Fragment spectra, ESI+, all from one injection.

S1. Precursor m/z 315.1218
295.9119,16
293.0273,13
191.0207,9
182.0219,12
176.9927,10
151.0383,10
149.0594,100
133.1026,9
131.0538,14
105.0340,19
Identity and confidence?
C18H19O5+; most likely C18H18O5 as [M+H]+. No structure assigned. This scan alone may not settle the call. Confidence 0.76. Retention time: 110 s.
Possible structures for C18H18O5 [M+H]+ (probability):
- Diethylene glycol dibenzoate, O=C(OCCOCCOC(=O)c1ccccc1)c1ccccc1: 0.22
- not listed: 0.78
Assigned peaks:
- 151.0383: C8H7O3+ (loss of C10H12O2)
- 149.0594: C9H9O2+ (loss of C9H10O3)
- 133.1026: C10H13+ (loss of C8H6O5)
- 105.0340: C7H5O+

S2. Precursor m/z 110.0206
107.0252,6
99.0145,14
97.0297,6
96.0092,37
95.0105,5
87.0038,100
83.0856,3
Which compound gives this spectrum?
Reads as magnesium adduct ion (MgC2H4N3O+). This scan alone may not settle the call. Confidence 0.90. Retention time: 110 s.

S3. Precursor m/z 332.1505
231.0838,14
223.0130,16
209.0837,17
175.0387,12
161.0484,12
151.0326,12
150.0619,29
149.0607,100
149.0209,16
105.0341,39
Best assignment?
Ion formula probably C18H22NO5+. This spectrum alone may not be enough to confirm it. Confidence 0.55. Retention time: 111 s.
Possible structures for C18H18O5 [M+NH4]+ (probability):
- Diethylene glycol dibenzoate, O=C(OCCOCCOC(=O)c1ccccc1)c1ccccc1: 0.52
- not listed: 0.48
Assigned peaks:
- 175.0387: C10H7O3+ (loss of C8H15NO2)
- 149.0607: C9H9O2+ (loss of C9H13NO3)
- 105.0341: C7H5O+

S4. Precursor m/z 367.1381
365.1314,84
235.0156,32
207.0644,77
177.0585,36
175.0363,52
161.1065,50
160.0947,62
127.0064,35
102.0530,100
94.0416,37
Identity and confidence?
Ion formula probably C16H24NaO8+. This scan alone may not settle the call. Retention time: 113 s.

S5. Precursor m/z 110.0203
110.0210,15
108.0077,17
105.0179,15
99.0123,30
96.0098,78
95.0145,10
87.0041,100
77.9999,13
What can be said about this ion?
Reads as magnesium adduct ion (MgC2H4N3O+). This scan alone may not settle the call. Confidence 0.90. Retention time: 114 s.

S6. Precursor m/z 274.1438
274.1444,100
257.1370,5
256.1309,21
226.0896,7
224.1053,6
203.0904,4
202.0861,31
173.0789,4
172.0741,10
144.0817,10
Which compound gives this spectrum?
Ion formula C16H20NO3+; adduct and structure open. This scan alone may not settle the call. Retention time: 116 s.

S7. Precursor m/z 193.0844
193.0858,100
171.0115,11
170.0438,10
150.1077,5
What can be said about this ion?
Ion formula C11H13O3+; adduct and structure open. This scan alone may not settle the call. Retention time: 118 s.

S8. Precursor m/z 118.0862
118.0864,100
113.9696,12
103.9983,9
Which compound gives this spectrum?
Ion formula probably C5H12NO2+. This scan alone may not settle the call. Retention time: 120 s.

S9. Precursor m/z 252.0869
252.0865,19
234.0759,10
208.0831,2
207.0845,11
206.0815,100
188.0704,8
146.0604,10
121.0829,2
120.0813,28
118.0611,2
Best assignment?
Likely n-carboxyacetyl-d-phenylalanine, O=C(O)CC(=O)NC(Cc1ccccc1)C(=O)O (C12H13NO5, [M+H]+). Likely class: Carboxylic acids and derivatives. Confidence 0.74. Retention time: 120 s.
Possible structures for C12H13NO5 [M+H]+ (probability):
- n-carboxyacetyl-d-phenylalanine, O=C(O)CC(=O)NC(Cc1ccccc1)C(=O)O: 0.74
- not listed: 0.26
Assigned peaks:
- 252.0865: C12H14NO5+ precursor
- 234.0759: C12H12NO4+ (loss of H2O)
- 206.0815: C11H12NO3+ (loss of CH2O2)
- 188.0704: C11H10NO2+ (loss of CH2O2 + H2O)
- 146.0604: C9H8NO+ (loss of C3H6O4)
- 120.0813: C8H10N+ phenylalanine immonium

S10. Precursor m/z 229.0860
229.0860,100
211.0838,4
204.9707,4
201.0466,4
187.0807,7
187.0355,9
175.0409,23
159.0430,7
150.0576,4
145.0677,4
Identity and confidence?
Ion formula C14H13O3+; adduct and structure open. Possibly formed in the source. Retention time: 121 s.

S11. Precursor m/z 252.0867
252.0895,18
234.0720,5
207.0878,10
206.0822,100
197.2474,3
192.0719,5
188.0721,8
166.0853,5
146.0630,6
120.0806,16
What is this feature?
Likely n-carboxyacetyl-d-phenylalanine, O=C(O)CC(=O)NC(Cc1ccccc1)C(=O)O (C12H13NO5, [M+H]+). Likely class: Carboxylic acids and derivatives. Confidence 0.72. Retention time: 122 s.
Possible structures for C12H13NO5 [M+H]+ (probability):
- n-carboxyacetyl-d-phenylalanine, O=C(O)CC(=O)NC(Cc1ccccc1)C(=O)O: 0.72
- not listed: 0.28
Assigned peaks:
- 252.0895: C12H14NO5+ precursor
- 206.0822: C11H12NO3+ (loss of CH2O2)
- 188.0721: C11H10NO2+ (loss of CH2O2 + H2O)
- 166.0853: C9H12NO2+ (*NC(Cc1ccccc1)C(=O)O)
- 120.0806: C8H10N+ phenylalanine immonium

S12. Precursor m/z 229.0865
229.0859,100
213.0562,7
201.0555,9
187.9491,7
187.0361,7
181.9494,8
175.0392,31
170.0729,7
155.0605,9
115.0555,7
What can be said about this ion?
Ion formula probably C14H13O3+. Possibly formed in the source. Retention time: 122 s.

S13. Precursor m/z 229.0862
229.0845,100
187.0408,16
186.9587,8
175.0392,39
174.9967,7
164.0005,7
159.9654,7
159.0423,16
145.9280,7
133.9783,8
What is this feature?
Ion formula C14H13O3+; adduct and structure open. Possibly formed in the source. Retention time: 123 s.

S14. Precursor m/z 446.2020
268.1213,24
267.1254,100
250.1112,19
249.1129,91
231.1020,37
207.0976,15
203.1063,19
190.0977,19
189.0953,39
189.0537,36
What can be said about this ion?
Ion formula probably C20H32NO10+. Confidence 0.57. Retention time: 124 s.
Assigned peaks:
- 249.1129: C14H17O4+ (loss of C6H15NO6)
- 231.1020: C14H15O3+
- 203.1063: C13H15O2+
- 189.0537: C11H9O3+

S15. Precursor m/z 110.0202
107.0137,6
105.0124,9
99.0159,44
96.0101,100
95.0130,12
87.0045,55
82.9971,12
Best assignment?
Reads as magnesium adduct ion (MgC2H7O2Na+). This scan alone may not settle the call. Confidence 0.80. Retention time: 125 s.

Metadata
Source: Citrus sinensis
Mass spectrometer: maXis 4G
Preparation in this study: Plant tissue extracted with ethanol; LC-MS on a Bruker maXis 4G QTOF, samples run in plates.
Run details: health: Survivor; genotype: rootstock: 897 (Cleo x Flying Dragon Trifoliate); hlb disease rating: 1; material: Budwood; strain: Ruby Red
Dataset: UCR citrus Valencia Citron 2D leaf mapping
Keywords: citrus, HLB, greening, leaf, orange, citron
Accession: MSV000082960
